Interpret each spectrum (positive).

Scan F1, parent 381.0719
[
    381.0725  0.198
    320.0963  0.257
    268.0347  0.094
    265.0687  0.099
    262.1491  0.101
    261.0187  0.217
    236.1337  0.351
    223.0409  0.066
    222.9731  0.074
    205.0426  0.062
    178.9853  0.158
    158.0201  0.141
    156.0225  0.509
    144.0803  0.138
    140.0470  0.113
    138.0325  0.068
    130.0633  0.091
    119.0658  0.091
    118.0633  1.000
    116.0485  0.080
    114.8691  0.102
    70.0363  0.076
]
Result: Likely inorganic or metal-containing ion. A better scan would help confirm this. Estimated probability 0.78. RT 14 s.

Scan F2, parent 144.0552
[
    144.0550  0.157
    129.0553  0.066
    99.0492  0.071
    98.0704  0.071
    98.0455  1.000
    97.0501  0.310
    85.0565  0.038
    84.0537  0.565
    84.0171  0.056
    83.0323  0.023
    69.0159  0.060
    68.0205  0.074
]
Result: Unassigned. RT 18 s.

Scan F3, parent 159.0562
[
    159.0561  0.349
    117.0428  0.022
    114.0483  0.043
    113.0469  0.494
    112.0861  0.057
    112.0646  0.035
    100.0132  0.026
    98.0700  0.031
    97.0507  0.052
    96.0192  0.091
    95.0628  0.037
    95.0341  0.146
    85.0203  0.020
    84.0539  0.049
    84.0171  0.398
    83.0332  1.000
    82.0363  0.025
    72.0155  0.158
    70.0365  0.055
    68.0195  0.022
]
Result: Low-mass fragments fit 112.0861 C5H10N3+, 97.0507 C3H5N4+. RT 20 s.

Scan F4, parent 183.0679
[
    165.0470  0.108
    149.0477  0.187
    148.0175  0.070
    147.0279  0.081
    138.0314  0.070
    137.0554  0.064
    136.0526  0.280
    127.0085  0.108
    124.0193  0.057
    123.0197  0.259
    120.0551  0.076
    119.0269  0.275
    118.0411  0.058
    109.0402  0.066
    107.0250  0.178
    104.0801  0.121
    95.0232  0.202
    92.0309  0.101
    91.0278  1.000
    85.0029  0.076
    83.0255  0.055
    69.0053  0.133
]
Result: Low-mass fragments fit 120.0551 C6H6N3+. RT 21 s.

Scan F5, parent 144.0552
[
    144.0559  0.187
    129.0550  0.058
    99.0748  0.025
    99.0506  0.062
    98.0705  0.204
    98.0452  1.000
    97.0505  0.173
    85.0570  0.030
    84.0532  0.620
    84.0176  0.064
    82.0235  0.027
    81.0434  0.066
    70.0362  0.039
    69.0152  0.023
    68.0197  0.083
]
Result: No annotation. RT 21 s.

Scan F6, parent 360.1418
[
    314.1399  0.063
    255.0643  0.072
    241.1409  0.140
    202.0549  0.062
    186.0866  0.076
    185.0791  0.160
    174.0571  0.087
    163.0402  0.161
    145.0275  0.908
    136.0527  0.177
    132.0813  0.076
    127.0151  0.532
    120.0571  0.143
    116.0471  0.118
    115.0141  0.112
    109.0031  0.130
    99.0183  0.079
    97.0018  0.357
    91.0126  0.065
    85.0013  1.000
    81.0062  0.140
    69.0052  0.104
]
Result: Low-mass fragments fit 132.0813 C9H10N+, 99.0183 C3H3N2O2+. RT 22 s.

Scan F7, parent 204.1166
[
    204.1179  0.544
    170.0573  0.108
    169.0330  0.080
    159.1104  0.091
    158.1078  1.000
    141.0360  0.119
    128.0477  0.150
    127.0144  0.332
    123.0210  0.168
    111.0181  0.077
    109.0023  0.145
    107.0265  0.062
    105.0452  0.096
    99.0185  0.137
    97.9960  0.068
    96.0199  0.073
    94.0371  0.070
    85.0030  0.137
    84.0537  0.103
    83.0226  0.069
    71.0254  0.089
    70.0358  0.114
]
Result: Unassigned. RT 24 s.

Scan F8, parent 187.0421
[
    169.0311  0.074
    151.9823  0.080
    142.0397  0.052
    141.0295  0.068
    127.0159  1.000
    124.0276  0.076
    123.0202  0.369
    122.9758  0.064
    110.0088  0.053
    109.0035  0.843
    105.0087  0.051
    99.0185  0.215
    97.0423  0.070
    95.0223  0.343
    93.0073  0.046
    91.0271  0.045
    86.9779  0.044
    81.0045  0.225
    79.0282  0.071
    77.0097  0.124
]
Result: Not annotated. RT 30 s.

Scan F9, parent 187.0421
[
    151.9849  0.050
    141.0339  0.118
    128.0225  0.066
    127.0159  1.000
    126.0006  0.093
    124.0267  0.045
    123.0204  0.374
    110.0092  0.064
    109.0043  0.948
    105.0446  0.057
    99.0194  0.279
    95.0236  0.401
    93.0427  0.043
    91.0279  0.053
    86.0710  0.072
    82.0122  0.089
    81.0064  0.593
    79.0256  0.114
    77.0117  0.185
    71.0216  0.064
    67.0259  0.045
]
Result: Unknown. RT 32 s.

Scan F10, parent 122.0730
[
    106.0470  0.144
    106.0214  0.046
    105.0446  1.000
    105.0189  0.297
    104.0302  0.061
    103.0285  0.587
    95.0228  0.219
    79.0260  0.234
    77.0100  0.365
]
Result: Low-mass fragments fit 105.0446 C6H5N2+. RT 43 s.

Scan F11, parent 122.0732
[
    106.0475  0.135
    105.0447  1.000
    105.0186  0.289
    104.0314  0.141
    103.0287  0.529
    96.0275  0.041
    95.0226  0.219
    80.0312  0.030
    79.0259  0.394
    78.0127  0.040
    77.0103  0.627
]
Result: Unassigned. RT 44 s.

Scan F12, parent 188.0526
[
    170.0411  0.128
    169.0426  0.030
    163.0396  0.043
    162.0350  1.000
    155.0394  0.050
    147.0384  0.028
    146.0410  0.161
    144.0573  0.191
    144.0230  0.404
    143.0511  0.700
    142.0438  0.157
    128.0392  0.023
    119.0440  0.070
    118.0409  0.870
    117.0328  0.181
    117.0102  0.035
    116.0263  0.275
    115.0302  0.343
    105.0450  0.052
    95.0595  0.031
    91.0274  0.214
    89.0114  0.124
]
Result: Mass differences fit H2O to 170.0411, C2H2O to 146.0410. RT 63 s.

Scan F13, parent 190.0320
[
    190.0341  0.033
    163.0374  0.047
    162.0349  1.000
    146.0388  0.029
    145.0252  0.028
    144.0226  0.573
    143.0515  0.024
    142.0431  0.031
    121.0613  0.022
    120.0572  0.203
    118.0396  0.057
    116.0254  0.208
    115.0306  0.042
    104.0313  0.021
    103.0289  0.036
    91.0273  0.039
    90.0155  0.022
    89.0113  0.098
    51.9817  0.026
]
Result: Reads as calcium adduct ion (CaC6H13NOCl+). Estimated probability 0.62. RT 66 s.

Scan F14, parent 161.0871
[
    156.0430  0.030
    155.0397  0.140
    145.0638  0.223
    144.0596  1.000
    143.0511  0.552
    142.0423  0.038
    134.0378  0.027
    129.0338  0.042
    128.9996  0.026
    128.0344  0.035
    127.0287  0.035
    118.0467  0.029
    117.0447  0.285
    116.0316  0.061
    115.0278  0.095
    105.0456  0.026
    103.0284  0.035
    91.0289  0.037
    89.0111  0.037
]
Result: Mass differences fit NH3 to 144.0596. RT 82 s.

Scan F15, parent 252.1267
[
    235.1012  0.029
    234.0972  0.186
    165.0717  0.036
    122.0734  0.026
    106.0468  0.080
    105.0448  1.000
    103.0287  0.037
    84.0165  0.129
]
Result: Low-mass fragments fit 105.0448 C6H5N2+. Candidate ion formulas, none certain: C13H19ClN3+ 0.46. RT 120 s.

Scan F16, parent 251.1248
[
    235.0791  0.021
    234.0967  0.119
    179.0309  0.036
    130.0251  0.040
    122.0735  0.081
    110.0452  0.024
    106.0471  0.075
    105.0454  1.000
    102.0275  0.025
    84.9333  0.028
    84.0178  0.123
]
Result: Mass differences fit NH3 to 234.0967. Candidate ion formulas, none certain: C9H19N2O6+ 0.23; C10H23N2OS2+ 0.17. RT 122 s.

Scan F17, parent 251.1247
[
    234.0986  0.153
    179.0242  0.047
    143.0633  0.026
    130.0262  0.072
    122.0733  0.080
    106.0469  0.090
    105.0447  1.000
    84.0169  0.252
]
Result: Mass differences fit NH3 to 234.0986. Low-mass fragments fit 105.0447 C6H5N2+. Candidate ion formulas, none certain: C9H19N2O6+ 0.16; C10H23N2OS2+ 0.15. RT 123 s.

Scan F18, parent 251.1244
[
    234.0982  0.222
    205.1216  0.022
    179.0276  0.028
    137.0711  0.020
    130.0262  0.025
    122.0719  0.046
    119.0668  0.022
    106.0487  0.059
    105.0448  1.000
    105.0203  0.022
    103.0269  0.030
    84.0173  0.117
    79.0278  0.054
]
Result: Mass differences fit NH3 to 234.0982. Candidate ion formulas, none certain: C9H19N2O6+ 0.70. If right, neutral C9H18N2O6, [M+H]+. Under C9H19N2O6+: fragment formulas: 234.0982 C9H16NO6+, 105.0448 C6H5N2+. RT 125 s.

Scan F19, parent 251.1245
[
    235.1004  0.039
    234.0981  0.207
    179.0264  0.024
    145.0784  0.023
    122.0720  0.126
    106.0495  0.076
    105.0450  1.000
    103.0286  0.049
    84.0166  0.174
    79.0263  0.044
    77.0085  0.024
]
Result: Mass differences fit NH3 to 234.0981. Candidate ion formulas, none certain: C9H19N2O6+ 0.63. If right, neutral C9H18N2O6, [M+H]+. Under C9H19N2O6+: fragments: 234.0981 C9H16NO6+, 105.0450 C6H5N2+. RT 127 s.

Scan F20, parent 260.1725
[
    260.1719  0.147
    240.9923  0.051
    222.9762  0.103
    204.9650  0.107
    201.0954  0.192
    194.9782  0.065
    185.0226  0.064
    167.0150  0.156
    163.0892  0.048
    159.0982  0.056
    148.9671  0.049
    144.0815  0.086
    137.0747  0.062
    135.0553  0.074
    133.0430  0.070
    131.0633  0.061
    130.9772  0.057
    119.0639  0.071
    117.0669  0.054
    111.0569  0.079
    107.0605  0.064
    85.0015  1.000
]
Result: Low-mass fragments fit 107.0605 C6H7N2+. RT 155 s.

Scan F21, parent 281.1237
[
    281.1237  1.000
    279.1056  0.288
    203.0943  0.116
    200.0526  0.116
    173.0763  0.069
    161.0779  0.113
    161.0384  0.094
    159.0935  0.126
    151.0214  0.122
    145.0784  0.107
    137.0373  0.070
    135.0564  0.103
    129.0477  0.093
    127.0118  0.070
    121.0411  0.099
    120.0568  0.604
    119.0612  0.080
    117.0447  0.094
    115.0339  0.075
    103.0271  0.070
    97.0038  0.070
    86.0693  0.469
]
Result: Best ion formula, uncertain: C12H17N4O4+. A better scan would help confirm this. RT 160 s.

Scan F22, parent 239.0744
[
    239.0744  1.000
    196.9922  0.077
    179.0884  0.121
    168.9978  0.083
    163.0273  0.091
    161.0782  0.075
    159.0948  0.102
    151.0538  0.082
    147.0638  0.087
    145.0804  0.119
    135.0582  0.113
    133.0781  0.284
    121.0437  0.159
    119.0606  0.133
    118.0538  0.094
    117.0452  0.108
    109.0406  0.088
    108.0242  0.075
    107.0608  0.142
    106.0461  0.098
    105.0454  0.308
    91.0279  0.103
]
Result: Unknown. RT 166 s.

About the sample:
Organism: Battarrea phalloides
Instrument: impact HD
Extract: methanol
Setting: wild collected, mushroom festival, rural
Material: mushroom fruiting body tissue
Project: Mount Pisgah Mushrooms 2019 Samples
